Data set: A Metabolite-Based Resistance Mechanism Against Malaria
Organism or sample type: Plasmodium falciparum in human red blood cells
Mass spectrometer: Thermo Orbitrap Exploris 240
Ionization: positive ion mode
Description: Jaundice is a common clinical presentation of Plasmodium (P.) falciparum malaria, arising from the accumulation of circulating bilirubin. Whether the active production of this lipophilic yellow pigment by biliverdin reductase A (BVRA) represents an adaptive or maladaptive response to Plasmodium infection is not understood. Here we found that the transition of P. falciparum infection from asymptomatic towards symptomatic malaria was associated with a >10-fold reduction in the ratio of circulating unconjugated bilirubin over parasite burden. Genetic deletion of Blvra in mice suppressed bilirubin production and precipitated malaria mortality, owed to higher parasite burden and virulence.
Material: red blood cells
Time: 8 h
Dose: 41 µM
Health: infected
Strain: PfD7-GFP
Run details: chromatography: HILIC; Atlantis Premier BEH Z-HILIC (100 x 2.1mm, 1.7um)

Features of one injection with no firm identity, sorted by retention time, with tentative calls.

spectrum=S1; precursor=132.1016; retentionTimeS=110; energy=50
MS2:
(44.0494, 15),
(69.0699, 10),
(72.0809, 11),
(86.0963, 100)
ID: [M+H]+ of C6H13NO2; a weak lead is Leucine, CC(C)CC(N)C(=O)O or something close to it. Likely class: Carboxylic acids and derivatives. (p = 0.54).
Chance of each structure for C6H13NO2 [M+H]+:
  Leucine, CC(C)CC(N)C(=O)O (0.54)
  Isoleucine, CCC(C)C(N)C(=O)O (0.09)
  none of these (0.37)
Peak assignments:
  44.0494 = C2H6N+ (loss of C4H8O2)
  69.0699 = C5H9+ (loss of CH5NO2)
  72.0809 = C4H10N+ (loss of C2H4O2)
  86.0963 = C5H12N+ (loss of CH2O2)

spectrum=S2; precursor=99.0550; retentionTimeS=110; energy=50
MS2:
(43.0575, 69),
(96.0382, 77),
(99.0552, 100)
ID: Tentative composition C4H7N2O+. Another ion of the same compound would help confirm this.

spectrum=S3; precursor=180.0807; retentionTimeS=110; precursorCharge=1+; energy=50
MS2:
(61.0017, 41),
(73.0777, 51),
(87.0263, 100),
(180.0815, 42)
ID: Tentative composition C13H10N+. Possibly formed in the source. Some main peaks are unassigned, so the spectrum may be mixed.

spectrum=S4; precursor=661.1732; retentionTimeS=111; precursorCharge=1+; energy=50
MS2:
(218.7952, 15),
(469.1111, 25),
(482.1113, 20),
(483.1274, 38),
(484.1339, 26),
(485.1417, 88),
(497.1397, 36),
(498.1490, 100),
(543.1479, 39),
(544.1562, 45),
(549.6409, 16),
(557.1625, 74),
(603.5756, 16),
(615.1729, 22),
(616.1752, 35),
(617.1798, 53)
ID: Tentative composition C29H34NaO16+. This scan alone may not settle the call. (p = 0.85).
Peak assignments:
  483.1274 = C25H23O10+
  484.1339 = C23H25NaO10+•
  485.1417 = C23H26NaO10+
  498.1490 = C24H27NaO10+•
  557.1625 = C26H30NaO12+
  616.1752 = C28H33NaO14+•

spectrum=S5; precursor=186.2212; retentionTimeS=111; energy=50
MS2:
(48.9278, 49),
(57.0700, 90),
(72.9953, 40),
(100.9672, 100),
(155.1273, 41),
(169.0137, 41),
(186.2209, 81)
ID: Tentative composition C12H28N+. Some main peaks are unassigned, so the spectrum may be mixed. The spectrum may be mixed.

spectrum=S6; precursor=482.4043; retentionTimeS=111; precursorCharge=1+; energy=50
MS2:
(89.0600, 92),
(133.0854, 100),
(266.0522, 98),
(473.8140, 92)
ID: Ion C25H56NO7+, likely [M+NH4]+ of C25H52O7; structure open. Likely class: Organooxygen compounds. This scan alone may not settle the call. (p = 0.92).
Chance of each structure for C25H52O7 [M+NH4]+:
  CCCCCCCCCCCCCOCCOCCOCCOCCOCCOCCO (0.30)
  CCCCCCCCCCCC(C)OCCOCCOCCOCCOCCOCCO (in silico) (0.04)
  CC(C)CCCCCCCCCCOCCOCCOCCOCCOCCOCCO (0.03)
  none of these (0.63)

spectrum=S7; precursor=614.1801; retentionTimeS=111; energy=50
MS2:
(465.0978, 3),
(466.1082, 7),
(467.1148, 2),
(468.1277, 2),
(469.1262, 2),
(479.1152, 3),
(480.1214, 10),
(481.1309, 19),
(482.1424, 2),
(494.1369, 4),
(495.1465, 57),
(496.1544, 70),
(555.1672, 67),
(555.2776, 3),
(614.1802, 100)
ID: [2M+NH4]+ of C11H14N4O4S; a weak lead is 5'-Methylthioinosine, CSCC1OC(n2cnc3c(=O)[nH]cnc32)C(O)C1O or something close to it. Another ion of the same compound would help confirm this. (p = 0.52).
Peak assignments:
  481.1309 = C19H25N6O5S2+
  495.1465 = C20H27N6O5S2+
  496.1544 = C18H26N9O4S2+
  614.1802 = C22H32N9O8S2+ precursor

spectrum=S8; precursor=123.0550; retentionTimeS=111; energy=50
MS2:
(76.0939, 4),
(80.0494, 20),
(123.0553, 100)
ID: Ion C6H7N2O+, likely [M+H]+ of C6H6N2O; structure open. This scan alone may not settle the call. (p = 0.82).
Chance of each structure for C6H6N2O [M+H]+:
  Nicotinamide, NC(=O)c1cccnc1 (0.37)
  Isonicotinamide, NC(=O)c1ccncc1 (0.09)
  4H-pyrrolo[1,2-e][1,2,5]oxadiazine, C1=NOc2cccn2C1 (0.04)
  none of these (0.50)
Peak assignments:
  80.0494 = C5H6N+ (loss of HNCO)
  123.0553 = C6H7N2O+ precursor

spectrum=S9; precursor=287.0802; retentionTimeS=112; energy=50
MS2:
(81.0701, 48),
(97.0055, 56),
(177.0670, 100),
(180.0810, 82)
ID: Ion C9H21O6P2+, likely [M+H]+ of C9H20O6P2; structure open. (p = 0.73).
Chance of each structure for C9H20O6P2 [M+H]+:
  CCC1(COP(C)(=O)OC)COP(C)(=O)OC1 (0.40)
  none of these (0.60)
Peak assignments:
  81.0701 = C6H9+
  97.0055 = CH6O3P+
  177.0670 = C7H14O3P+

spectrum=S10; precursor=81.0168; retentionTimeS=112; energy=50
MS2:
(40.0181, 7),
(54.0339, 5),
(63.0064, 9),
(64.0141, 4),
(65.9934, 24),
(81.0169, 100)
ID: Precursor loses H2O to 63.0064.

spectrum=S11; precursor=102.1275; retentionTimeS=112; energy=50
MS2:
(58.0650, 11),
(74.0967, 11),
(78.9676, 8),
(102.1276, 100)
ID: Ion C6H16N+, likely [M+H]+ of C6H15N; structure open. Likely class: Organonitrogen compounds. (p = 0.85).
Chance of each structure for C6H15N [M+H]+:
  Triethylamine, CCN(CC)CC (0.41)
  hexylamine, CCCCCCN (0.26)
  1,3-Dimethylbutylamine, CC(C)CC(C)N (0.05)
  none of these (0.28)
Peak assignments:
  58.0650 = C3H8N+ (loss of C3H8)
  74.0967 = C4H12N+ (loss of C2H4)
  102.1276 = C6H16N+ precursor

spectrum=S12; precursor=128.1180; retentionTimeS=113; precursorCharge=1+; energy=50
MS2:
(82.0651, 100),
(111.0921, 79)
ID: Ion C6H14N3+, likely [M+H]+ of C6H13N3; structure open. (p = 0.79).
Peak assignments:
  82.0651 = C5H8N+ (loss of CH6N2)
  111.0921 = C6H11N2+ (loss of NH3)

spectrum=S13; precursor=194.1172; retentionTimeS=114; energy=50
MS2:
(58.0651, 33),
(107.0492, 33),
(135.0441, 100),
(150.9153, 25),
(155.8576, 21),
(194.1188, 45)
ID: Precursor loses C3H9N to 135.0441. By mass alone: 107.0492 C7H7O+, 58.0651 C3H8N+.

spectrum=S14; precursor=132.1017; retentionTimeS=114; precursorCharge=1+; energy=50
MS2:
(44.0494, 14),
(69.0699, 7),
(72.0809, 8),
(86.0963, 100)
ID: Likely Leucine, CC(C)CC(N)C(=O)O or a close isomer (C6H13NO2, [M+H]+). Likely class: Carboxylic acids and derivatives. (p = 0.82).
Chance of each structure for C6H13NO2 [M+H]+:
  Leucine, CC(C)CC(N)C(=O)O (0.82)
  none of these (0.18)
Peak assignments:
  44.0494 = C2H6N+ (loss of C4H8O2)
  69.0699 = C5H9+ (loss of CH5NO2)
  72.0809 = C4H10N+ (loss of C2H4O2)
  86.0963 = C5H12N+ (loss of CH2O2)

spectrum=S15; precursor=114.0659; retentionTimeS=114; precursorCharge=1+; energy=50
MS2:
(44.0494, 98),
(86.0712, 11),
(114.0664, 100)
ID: [M+H]+ of C4H7N3O, probably Creatinine, CN1CC(=O)NC1=N. (p = 0.85).
Chance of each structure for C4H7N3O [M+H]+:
  Creatinine, CN1CC(=O)NC1=N (0.85)
  none of these (0.15)
Peak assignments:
  44.0494 = C2H6N+ (loss of C2H2N2O)
  86.0712 = C3H8N3+ (loss of CO)
  114.0664 = C4H8N3O+ precursor
